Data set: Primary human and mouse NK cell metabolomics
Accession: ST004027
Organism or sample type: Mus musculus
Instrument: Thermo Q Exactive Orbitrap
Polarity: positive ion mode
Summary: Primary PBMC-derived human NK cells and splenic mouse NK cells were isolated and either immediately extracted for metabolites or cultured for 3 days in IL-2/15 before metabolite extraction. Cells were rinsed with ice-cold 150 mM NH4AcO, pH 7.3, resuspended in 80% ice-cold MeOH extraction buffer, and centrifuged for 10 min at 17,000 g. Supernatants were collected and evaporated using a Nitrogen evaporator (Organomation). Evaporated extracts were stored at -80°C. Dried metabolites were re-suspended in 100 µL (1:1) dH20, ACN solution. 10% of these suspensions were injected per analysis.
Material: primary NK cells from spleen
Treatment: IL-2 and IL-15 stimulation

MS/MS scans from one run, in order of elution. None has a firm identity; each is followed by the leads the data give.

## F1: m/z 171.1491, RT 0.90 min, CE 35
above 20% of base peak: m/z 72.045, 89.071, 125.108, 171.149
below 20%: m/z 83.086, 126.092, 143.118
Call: C9H19N2O+; most likely C9H18N2O as [M+H]+. No structure assigned. The spectrum may be mixed.
Assigned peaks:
- 171.149 = C9H19N2O+ precursor
- 143.118 = C7H15N2O+ (C2H4 lost)
- 126.092 = C7H12NO+ (C2H7N lost)
- 125.108 = C7H13N2+ (C2H6O lost)
- 89.071 = C3H9N2O+ (C6H10 lost)
- 83.086 = C6H11+ (C3H8N2O lost)
- 72.045 = C3H6NO+ (C6H13N lost)

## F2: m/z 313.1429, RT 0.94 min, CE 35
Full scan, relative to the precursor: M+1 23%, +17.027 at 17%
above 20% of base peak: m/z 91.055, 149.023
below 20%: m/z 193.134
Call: [M+H]+ of C19H20O4; probably Benzyl butyl phthalate, CCCCOC(=O)c1ccccc1C(=O)OCc1ccccc1 or a near isomer.
Assigned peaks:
- 149.023 = C8H5O3+
- 91.055 = C7H7+
Possible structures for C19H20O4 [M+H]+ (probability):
- 86% Benzyl butyl phthalate, CCCCOC(=O)c1ccccc1C(=O)OCc1ccccc1
- 14% other

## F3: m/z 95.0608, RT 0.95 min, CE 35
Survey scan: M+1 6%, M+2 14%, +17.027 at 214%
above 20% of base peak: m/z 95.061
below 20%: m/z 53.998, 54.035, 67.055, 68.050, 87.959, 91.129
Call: C5H7N2+; most likely C5H6N2 as [M+H]+. No structure assigned.
Assigned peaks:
- 95.061 = C5H7N2+ precursor
- 68.050 = C4H6N+ (HCN lost)
- 54.035 = C3H4N+ (C2H3N lost)
Possible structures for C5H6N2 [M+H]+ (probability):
- 7% Glutaronitrile, N#CCCCC#N
- 7% 2-methylpyrazine, Cc1cnccn1
- 86% other

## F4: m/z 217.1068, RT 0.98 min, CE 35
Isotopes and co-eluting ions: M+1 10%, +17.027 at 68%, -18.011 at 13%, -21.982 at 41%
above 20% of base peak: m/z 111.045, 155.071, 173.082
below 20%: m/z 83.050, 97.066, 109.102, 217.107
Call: Tentatively Lactone G (AA-DEG), O=C1CCCCC(=O)OCCOCCO1 (C10H16O5, [M+H]+). This scan alone may not settle the call.
Assigned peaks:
- 217.107 = C10H17O5+ precursor
- 173.082 = C8H13O4+ (C2H4O lost)
- 155.071 = C8H11O3+ (C2H6O2 lost)
- 111.045 = C6H7O2+
- 109.102 = C8H13+
- 97.066 = C6H9O+
- 83.050 = C5H7O+
Possible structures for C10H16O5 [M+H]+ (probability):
- 58% Lactone G (AA-DEG), O=C1CCCCC(=O)OCCOCCO1
- 42% other

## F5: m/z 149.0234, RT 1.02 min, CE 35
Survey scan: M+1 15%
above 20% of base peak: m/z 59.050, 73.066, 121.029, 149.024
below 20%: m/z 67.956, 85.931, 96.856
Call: Best ion formula, uncertain: C8H5O3+. This scan alone may not settle the call. Much of the strong signal is not assigned to this ion.

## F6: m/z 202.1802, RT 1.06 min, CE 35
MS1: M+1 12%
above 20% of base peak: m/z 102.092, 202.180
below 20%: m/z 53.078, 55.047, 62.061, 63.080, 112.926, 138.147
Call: [M+H]+ of C11H23NO2, probably 4-Hydroxy-1-(2-hydroxyethyl)-2,2,6,6-tetramethylpiperidine, CC1(C)CC(O)CC(C)(C)N1CCO.
Assigned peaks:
- 202.180 = C11H24NO2+ precursor
- 102.092 = C5H12NO+
- 62.061 = C2H8NO+
Possible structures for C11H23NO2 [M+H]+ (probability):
- 82% 4-Hydroxy-1-(2-hydroxyethyl)-2,2,6,6-tetramethylpiperidine, CC1(C)CC(O)CC(C)(C)N1CCO
- 18% other

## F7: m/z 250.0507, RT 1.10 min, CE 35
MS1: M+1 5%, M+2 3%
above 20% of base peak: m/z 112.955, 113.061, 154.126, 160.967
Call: The ion is C7H17KNO4S+. Another ion of the same compound would help confirm this. Much of the strong signal is not assigned to this ion.

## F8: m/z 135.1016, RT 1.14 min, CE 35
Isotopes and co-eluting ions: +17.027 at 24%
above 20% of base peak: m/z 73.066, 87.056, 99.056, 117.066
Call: Tentatively 2-(2-Ethoxyethoxy)ethanol, CCOCCOCCO or a related isomer (C6H14O3, [M+H]+). Much of the strong signal is not assigned to this ion.

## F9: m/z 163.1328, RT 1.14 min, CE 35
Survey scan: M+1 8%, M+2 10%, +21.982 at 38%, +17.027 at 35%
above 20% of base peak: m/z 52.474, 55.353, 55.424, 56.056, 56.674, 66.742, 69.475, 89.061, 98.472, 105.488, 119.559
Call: Best ion formula, uncertain: C8H19O3+. This scan alone may not settle the call. Much of the strong signal is not assigned to this ion.

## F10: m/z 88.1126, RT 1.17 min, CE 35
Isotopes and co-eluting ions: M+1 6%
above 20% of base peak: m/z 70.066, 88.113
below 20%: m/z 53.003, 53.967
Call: Best ion formula, uncertain: C5H14N+.

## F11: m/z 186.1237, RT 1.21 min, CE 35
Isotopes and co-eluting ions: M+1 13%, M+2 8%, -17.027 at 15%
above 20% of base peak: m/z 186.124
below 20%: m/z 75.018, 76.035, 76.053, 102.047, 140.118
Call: Best ion formula, uncertain: C8H16N3O2+. This scan alone may not settle the call.
Assigned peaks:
- 186.124 = C8H16N3O2+ precursor
- 140.118 = C7H14N3+ (CH2O2 lost)

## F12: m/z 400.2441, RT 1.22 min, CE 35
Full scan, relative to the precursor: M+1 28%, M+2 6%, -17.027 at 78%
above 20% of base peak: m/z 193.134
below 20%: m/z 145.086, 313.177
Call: Tentative formulas, best first: C19H34N3O6+ (score 0.14, explains 75%).

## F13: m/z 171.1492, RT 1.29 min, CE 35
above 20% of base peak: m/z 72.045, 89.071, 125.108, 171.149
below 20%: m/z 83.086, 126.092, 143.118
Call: C9H19N2O+; most likely C9H18N2O as [M+H]+. No structure assigned. The spectrum may be mixed.
Assigned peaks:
- 171.149 = C9H19N2O+ precursor
- 143.118 = C7H15N2O+ (C2H4 lost)
- 126.092 = C7H12NO+ (C2H7N lost)
- 125.108 = C7H13N2+ (C2H6O lost)
- 89.071 = C3H9N2O+ (C6H10 lost)
- 83.086 = C6H11+ (C3H8N2O lost)
- 72.045 = C3H6NO+ (C6H13N lost)

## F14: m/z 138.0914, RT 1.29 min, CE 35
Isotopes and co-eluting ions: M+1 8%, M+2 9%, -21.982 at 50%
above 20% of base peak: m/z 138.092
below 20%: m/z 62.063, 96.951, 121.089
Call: Best ion formula, uncertain: C8H12NO+.

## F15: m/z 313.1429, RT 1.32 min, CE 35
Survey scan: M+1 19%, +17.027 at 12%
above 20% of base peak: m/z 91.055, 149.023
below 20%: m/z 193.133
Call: [M+H]+ of C19H20O4; probably Benzyl butyl phthalate, CCCCOC(=O)c1ccccc1C(=O)OCc1ccccc1 or a near isomer.
Assigned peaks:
- 149.023 = C8H5O3+
- 91.055 = C7H7+
Possible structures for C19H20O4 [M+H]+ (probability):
- 86% Benzyl butyl phthalate, CCCCOC(=O)c1ccccc1C(=O)OCc1ccccc1
- 14% other

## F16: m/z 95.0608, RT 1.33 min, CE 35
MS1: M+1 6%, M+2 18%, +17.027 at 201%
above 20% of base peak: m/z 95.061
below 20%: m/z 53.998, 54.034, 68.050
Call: C5H7N2+; most likely C5H6N2 as [M+H]+. No structure assigned.
Assigned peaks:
- 95.061 = C5H7N2+ precursor
- 68.050 = C4H6N+ (HCN lost)
- 54.034 = C3H4N+ (C2H3N lost)
Possible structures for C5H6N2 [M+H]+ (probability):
- 26% 2-methylpyrazine, Cc1cnccn1
- 74% other

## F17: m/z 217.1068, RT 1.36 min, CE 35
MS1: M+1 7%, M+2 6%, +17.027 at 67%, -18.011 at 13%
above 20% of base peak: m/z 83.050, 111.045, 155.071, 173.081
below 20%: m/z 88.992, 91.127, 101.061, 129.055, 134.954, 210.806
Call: Tentatively Lactone G (AA-DEG), O=C1CCCCC(=O)OCCOCCO1 or a related isomer (C10H16O5, [M+H]+).
Assigned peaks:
- 173.081 = C8H13O4+ (C2H4O lost)
- 155.071 = C8H11O3+ (C2H6O2 lost)
- 129.055 = C6H9O3+ (C4H8O2 lost)
- 111.045 = C6H7O2+
- 101.061 = C5H9O2+
- 83.050 = C5H7O+
Possible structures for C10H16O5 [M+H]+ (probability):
- 30% Lactone G (AA-DEG), O=C1CCCCC(=O)OCCOCCO1
- 70% other

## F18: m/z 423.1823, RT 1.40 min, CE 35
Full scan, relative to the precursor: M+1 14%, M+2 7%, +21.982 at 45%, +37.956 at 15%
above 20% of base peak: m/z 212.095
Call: Best ion formula, uncertain: C14H35N2O8S2+. Another ion of the same compound would help confirm this.
Assigned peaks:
- 212.095 = C7H18NO4S+

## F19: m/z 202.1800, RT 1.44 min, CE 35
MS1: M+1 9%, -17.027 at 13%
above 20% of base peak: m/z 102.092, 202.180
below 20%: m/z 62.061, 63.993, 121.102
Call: [M+H]+ of C11H23NO2; probably 4-Hydroxy-1-(2-hydroxyethyl)-2,2,6,6-tetramethylpiperidine, CC1(C)CC(O)CC(C)(C)N1CCO or a near isomer.
Assigned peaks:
- 202.180 = C11H24NO2+ precursor
- 121.102 = C9H13+ (C2H11NO2 lost)
- 102.092 = C5H12NO+
- 62.061 = C2H8NO+
Possible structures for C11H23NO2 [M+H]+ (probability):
- 30% 4-Hydroxy-1-(2-hydroxyethyl)-2,2,6,6-tetramethylpiperidine, CC1(C)CC(O)CC(C)(C)N1CCO
- 70% other

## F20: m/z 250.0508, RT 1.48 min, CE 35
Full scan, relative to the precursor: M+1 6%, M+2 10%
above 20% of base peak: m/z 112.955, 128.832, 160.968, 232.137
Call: The ion is C7H17KNO4S+. Another ion of the same compound would help confirm this. Much of the strong signal is not assigned to this ion.

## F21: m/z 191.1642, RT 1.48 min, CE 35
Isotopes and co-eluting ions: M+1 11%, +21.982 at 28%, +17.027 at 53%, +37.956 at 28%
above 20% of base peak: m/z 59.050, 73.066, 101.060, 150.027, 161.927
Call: Best ion formula, uncertain: C10H23O3+.
Assigned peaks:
- 101.060 = C5H9O2+ (C5H14O lost)
- 73.066 = C4H9O+
- 59.050 = C3H7O+

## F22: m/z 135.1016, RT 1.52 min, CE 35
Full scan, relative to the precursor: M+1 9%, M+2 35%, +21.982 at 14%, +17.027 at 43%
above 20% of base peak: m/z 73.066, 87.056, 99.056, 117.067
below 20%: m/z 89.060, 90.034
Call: Tentatively 2-(2-Ethoxyethoxy)ethanol, CCOCCOCCO or a related isomer (C6H14O3, [M+H]+). Much of the strong signal is not assigned to this ion.

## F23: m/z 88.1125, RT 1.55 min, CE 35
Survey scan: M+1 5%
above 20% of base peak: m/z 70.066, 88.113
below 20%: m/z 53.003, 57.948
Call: Best ion formula, uncertain: C5H14N+.

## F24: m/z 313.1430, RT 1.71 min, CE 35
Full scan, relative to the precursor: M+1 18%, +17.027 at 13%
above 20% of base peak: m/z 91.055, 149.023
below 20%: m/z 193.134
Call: [M+H]+ of C19H20O4; probably Benzyl butyl phthalate, CCCCOC(=O)c1ccccc1C(=O)OCc1ccccc1 or a near isomer.
Assigned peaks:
- 149.023 = C8H5O3+
- 91.055 = C7H7+
Possible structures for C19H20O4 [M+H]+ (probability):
- 86% Benzyl butyl phthalate, CCCCOC(=O)c1ccccc1C(=O)OCc1ccccc1
- 14% other

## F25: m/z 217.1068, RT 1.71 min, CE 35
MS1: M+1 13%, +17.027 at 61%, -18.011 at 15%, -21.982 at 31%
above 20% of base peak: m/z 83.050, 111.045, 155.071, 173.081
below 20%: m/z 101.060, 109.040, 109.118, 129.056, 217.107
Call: Tentatively Lactone G (AA-DEG), O=C1CCCCC(=O)OCCOCCO1 or a related isomer (C10H16O5, [M+H]+).
Assigned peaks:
- 217.107 = C10H17O5+ precursor
- 173.081 = C8H13O4+ (C2H4O lost)
- 155.071 = C8H11O3+ (C2H6O2 lost)
- 129.056 = C6H9O3+ (C4H8O2 lost)
- 111.045 = C6H7O2+
- 101.060 = C5H9O2+
- 83.050 = C5H7O+
Possible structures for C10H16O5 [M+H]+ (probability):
- 30% Lactone G (AA-DEG), O=C1CCCCC(=O)OCCOCCO1
- 70% other

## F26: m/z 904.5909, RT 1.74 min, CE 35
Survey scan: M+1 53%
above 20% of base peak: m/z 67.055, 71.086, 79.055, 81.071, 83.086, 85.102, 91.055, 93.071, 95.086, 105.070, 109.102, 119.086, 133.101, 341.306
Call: Probably PI 38:4, C47H83O13P, as [M+NH4]+.
Assigned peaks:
- 341.306 = C21H41O3+
- 133.101 = C10H13+
- 119.086 = C9H11+
- 109.102 = C8H13+
- 105.070 = C8H9+
- 95.086 = C7H11+
- 93.071 = C7H9+
- 91.055 = C7H7+
- 85.102 = C6H13+
- 83.086 = C6H11+
- 81.071 = C6H9+
- 79.055 = C6H7+
- 71.086 = C5H11+
- 67.055 = C5H7+

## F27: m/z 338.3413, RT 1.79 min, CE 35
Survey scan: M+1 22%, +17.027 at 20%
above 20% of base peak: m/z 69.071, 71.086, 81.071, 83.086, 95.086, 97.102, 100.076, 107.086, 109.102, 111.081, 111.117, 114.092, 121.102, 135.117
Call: C22H44NO+; most likely C22H43NO as [M+H]+. No structure assigned.
Assigned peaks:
- 135.117 = C10H15+
- 121.102 = C9H13+
- 114.092 = C6H12NO+
- 111.117 = C8H15+
- 111.081 = C7H11O+
- 109.102 = C8H13+
- 107.086 = C8H11+
- 100.076 = C5H10NO+
- 97.102 = C7H13+
- 95.086 = C7H11+
- 83.086 = C6H11+
- 81.071 = C6H9+
- 71.086 = C5H11+
- 69.071 = C5H9+

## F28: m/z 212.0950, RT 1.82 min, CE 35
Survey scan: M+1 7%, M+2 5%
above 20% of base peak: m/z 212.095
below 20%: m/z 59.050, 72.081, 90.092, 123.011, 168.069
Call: The ion is C7H18NO4S+.
Assigned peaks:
- 212.095 = C7H18NO4S+ precursor
- 168.069 = C5H14NO3S+ (C2H4O lost)
- 123.011 = C3H7O3S+ (C4H11NO lost)
- 90.092 = C4H12NO+
- 72.081 = C4H10N+
- 59.050 = C3H7O+
Possible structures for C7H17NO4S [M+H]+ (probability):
- 30% C[N+](C)(CCO)CCCS(=O)(=O)[O-]
- 70% other

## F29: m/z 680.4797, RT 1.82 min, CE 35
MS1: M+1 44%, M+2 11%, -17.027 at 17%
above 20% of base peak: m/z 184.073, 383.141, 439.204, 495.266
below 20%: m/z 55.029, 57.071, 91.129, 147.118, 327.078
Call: Best ion formula, uncertain: C42H67NO4P+.
Assigned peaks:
- 495.266 = C30H40O4P+
- 439.204 = C26H32O4P+
- 383.141 = C22H24O4P+
- 184.073 = C5H15NO4P+
- 147.118 = C11H15+
- 57.071 = C4H9+
